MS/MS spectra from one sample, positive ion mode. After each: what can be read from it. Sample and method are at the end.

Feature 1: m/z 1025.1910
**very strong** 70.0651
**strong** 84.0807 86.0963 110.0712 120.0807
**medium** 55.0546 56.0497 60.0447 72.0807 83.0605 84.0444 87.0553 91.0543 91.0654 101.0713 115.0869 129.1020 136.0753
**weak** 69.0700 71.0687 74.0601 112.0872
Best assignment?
Small ions: 120.0807 C8H10N+, 110.0712 C5H8N3+, 86.0963 C5H12N+, 84.0807 C5H10N+, 70.0651 C4H8N+. Retention time: 318 s.

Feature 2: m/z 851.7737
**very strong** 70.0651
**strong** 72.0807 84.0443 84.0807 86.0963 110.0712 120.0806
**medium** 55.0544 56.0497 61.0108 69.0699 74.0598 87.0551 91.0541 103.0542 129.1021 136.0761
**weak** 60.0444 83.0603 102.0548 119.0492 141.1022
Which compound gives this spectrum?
Small ions: 120.0806 C8H10N+, 110.0712 C5H8N3+, 86.0963 C5H12N+, 84.0807 C5H10N+, 70.0651 C4H8N+. Retention time: 318 s.

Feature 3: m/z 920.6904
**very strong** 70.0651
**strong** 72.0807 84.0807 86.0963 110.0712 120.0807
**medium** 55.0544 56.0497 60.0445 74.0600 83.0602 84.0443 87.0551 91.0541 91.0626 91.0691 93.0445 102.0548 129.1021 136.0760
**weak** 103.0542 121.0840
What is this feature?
Ion formula probably C52H94N3O10+. Another ion of the same compound would help confirm this. (p = 0.50). Retention time: 319 s.

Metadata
Organism: Mus musculus
Mass spectrometer: Q Exactive
Study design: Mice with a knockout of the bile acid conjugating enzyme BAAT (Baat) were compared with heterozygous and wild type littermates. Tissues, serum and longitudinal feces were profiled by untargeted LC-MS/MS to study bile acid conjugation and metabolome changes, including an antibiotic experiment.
Genotype: wild type
Material: kidney
Extract: 70% methanol
Project: BAAT knockout mouse metabolome
Accession: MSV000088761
